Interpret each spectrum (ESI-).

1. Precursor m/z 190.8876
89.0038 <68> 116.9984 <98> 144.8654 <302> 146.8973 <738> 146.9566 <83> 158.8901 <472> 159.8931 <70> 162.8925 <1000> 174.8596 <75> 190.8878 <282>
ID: Reads as inorganic or metal-containing ion. Estimated probability 0.80. The spectrum may be mixed. Observed at 32.4 min. Energy setting: 21.5.

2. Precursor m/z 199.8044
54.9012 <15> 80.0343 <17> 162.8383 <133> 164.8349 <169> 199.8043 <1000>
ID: Reads as inorganic or metal-containing ion. This scan alone may not settle the call. Estimated probability 0.78. Observed at 32.4 min. Energy setting: 21.5.

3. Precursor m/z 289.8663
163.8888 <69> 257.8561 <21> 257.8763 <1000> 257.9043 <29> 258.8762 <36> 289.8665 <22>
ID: Reads as inorganic or metal-containing ion. This scan alone may not settle the call. Estimated probability 0.78. Observed at 32.4 min. Energy setting: 21.5.

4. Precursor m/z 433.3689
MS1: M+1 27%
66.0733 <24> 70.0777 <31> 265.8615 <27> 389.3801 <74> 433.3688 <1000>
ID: Tentative composition C28H49O3-. Observed at 32.4 min. Energy setting: 21.5.

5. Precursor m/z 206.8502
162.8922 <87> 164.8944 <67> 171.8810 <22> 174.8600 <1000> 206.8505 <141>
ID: Reads as inorganic or metal-containing ion. Estimated probability 0.80. Observed at 32.4 min. Energy setting: 21.5.

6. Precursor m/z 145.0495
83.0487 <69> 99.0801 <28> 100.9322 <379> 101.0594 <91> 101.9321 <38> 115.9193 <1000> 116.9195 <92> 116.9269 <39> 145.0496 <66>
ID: Reads as inorganic or metal-containing ion. Estimated probability 0.80. The spectrum may be mixed. Observed at 32.4 min. Energy setting: 21.5.

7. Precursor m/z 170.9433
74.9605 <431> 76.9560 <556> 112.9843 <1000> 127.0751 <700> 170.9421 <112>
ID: Reads as inorganic or metal-containing ion. Estimated probability 0.80. The spectrum may be mixed. Observed at 32.4 min. Energy setting: 21.5.

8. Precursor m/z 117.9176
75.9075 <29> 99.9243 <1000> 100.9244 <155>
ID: Reads as inorganic or metal-containing ion. This scan alone may not settle the call. Estimated probability 0.78. The spectrum may be mixed. Observed at 32.4 min. Energy setting: 21.5.

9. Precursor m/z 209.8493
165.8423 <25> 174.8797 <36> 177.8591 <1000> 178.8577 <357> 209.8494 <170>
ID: Reads as inorganic or metal-containing ion. Estimated probability 0.80. Observed at 32.4 min. Energy setting: 21.5.

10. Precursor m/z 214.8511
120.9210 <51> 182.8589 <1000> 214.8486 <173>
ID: Reads as inorganic or metal-containing ion. This scan alone may not settle the call. Estimated probability 0.78. The spectrum may be mixed. Observed at 32.4 min. Energy setting: 21.5.

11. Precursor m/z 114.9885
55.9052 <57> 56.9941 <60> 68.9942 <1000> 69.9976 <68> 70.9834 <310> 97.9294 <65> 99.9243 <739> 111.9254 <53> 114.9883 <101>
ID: Reads as inorganic or metal-containing ion. This scan alone may not settle the call. Estimated probability 0.78. The spectrum may be mixed. Observed at 32.4 min. Energy setting: 21.5.

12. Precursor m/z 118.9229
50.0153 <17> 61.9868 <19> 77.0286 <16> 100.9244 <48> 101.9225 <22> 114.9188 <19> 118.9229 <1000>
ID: Reads as inorganic or metal-containing ion. Estimated probability 0.65. The spectrum may be mixed. Observed at 32.5 min. Energy setting: 21.5.

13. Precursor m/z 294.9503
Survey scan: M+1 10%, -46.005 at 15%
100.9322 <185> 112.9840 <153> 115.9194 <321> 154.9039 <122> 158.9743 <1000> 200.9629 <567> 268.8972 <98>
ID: Reads as inorganic or metal-containing ion. Estimated probability 0.80. Observed at 32.5 min. Energy setting: 21.5.

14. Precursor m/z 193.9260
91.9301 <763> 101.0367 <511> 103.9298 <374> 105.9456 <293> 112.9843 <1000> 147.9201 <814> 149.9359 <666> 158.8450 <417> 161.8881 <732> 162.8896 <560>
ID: Reads as inorganic or metal-containing ion. Estimated probability 0.80. The spectrum may be mixed. Observed at 32.5 min. Energy setting: 21.5.

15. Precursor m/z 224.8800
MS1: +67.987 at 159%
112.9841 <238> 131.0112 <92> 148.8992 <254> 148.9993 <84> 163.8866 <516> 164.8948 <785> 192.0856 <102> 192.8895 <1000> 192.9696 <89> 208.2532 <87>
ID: Reads as inorganic or metal-containing ion. Estimated probability 0.80. Observed at 32.5 min. Energy setting: 21.5.

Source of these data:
Organism or sample type: Solanum lycopersicum
MS platform: Thermo Q Exactive Plus Orbitrap
Method: C30 reversed phase, negative mode
Extract: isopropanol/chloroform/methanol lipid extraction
Treatment: hypoxia (48 h waterlogging)
Strain: Moneymaker
Material: roots
This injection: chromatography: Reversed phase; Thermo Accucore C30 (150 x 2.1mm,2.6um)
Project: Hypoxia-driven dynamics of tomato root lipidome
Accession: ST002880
